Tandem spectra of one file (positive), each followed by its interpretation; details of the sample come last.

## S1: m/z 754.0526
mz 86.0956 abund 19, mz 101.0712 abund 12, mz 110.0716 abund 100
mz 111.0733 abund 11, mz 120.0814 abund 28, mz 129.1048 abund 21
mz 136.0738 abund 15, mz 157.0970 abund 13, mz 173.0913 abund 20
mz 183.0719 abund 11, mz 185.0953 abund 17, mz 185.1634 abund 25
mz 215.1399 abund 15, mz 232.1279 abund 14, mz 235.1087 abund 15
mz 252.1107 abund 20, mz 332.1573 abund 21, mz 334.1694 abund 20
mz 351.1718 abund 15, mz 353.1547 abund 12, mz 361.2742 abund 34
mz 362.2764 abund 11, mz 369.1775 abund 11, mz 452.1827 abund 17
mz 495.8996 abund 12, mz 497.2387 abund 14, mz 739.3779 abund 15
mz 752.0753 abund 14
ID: Low-mass fragments fit 173.0913 C7H13N2O3+, 157.0970 C7H13N2O2+, 86.0956 C5H12N+. Often a marker: 86.0956 (leucine or isoleucine immonium); isomers are possible. Retention time: 815 s.

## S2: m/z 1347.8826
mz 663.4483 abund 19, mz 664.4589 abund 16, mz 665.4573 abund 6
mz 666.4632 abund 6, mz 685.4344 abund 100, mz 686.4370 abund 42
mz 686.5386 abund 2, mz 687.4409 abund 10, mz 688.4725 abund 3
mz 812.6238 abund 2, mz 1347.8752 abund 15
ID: Tentative composition C84H126NaO8P2+. Another ion of the same compound would help confirm this. Much of the strong signal is not assigned to this ion. Retention time: 789 s.

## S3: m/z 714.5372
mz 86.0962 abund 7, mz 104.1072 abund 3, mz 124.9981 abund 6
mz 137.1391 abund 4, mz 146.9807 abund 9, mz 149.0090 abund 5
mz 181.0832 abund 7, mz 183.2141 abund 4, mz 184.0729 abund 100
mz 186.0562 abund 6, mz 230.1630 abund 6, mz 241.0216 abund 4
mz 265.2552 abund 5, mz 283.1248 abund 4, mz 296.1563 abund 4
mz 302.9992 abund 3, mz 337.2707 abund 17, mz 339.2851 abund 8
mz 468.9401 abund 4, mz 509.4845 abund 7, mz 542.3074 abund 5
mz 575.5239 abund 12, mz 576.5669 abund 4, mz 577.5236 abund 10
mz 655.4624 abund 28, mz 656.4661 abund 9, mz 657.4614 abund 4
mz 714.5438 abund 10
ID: Tentative composition C38H78NNaO7P+. Class: Glycerophospholipids. A better scan would help confirm this. Retention time: 793 s.
Peaks:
714.5438 = C38H78NNaO7P+ precursor
576.5669 = C36H75NNaO2+
339.2851 = C19H40NaO3+
337.2707 = C19H38NaO3+
181.0832 = C8H14NaO3+
146.9807 = C2H5NaO4P+
86.0962 = C5H12N+

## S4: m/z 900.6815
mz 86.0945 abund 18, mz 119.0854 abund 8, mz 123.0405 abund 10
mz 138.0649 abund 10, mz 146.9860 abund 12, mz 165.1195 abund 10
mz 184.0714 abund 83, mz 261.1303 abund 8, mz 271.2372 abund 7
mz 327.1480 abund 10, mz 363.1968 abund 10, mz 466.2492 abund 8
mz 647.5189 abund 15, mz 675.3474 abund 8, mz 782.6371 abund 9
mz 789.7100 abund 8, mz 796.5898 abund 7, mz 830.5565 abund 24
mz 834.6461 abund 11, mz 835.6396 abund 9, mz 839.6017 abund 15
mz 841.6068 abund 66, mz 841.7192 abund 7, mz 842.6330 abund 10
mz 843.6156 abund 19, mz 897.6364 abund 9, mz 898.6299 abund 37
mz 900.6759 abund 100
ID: A weak lead: PC 46:6, C54H96NO8P, [M+H-H2O]+. Retention time: 728 s.
Peaks:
900.6759 = C54H95NO7P+ precursor
841.6068 = C51H86O7P+
834.6461 = C50H91O7P+•
782.6371 = C46H89NO6P+
466.2492 = C28H37NO3P+
363.1968 = C27H25N+•
119.0854 = C9H11+

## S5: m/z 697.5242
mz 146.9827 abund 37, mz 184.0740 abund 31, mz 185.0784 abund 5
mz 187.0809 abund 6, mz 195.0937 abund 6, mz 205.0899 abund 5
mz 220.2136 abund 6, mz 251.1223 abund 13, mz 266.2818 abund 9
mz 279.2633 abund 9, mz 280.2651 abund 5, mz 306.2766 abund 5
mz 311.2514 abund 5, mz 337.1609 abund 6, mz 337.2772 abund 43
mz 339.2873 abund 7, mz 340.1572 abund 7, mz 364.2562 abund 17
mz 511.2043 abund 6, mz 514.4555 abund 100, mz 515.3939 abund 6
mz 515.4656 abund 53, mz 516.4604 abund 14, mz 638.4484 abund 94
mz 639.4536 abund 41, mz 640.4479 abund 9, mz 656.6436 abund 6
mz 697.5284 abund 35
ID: Composition C37H75N2NaO6P+; not identified further. Retention time: 791 s.

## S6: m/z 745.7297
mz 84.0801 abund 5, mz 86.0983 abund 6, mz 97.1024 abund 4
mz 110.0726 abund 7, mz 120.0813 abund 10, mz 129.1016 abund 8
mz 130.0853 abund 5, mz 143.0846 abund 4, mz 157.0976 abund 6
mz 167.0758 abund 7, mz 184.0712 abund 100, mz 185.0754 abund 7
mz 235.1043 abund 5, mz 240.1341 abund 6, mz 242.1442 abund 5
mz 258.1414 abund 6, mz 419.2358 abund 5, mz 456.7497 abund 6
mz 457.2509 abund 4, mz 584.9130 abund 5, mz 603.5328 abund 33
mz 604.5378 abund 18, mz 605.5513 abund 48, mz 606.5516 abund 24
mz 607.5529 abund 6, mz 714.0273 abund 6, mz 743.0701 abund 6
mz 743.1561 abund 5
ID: Low-mass fragments fit 129.1016 C6H13N2O+, 84.0801 C5H10N+. Retention time: 811 s.

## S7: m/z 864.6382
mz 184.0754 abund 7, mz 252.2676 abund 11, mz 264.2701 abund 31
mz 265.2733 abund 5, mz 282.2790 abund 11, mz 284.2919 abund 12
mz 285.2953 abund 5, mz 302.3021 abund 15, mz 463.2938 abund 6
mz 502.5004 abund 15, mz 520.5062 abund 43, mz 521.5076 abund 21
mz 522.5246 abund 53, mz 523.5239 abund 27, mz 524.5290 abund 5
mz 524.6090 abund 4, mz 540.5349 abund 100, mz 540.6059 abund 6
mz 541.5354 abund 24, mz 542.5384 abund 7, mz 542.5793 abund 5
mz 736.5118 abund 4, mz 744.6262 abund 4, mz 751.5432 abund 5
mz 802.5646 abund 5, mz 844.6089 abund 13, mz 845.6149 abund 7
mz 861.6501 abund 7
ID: C46H90NO13+; most likely C46H89NO13 as [M+H]+. No structure assigned. Retention time: 702 s.

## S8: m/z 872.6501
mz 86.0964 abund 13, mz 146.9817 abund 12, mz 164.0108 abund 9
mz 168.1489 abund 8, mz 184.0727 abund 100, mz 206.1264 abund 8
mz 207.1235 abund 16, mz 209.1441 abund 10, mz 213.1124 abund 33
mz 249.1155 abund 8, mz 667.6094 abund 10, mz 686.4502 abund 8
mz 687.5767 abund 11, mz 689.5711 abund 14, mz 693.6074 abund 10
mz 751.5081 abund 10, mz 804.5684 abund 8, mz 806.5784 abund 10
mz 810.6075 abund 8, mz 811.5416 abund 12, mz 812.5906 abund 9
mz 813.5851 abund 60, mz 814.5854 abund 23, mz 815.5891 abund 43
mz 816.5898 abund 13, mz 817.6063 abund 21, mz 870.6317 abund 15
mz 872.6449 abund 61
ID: Tentative composition C52H91NO7P+. A better scan would help confirm this. Retention time: 787 s.
Peaks:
872.6449 = C52H91NO7P+ precursor
817.6063 = C49H86O7P+
815.5891 = C49H84O7P+
814.5854 = C49H83O7P+•
812.5906 = C49H83NO6P+
686.4502 = C40H65NO6P+
164.0108 = C4H7NO4P+
86.0964 = C5H12N+

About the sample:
Source: Homo sapiens
MS platform: maXis
Clinical group: cystic fibrosis
Method: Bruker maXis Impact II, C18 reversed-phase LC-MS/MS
Extract: ethyl acetate and methanol
Material: sputum
Data set: Longitudinal CF Sputum Samples
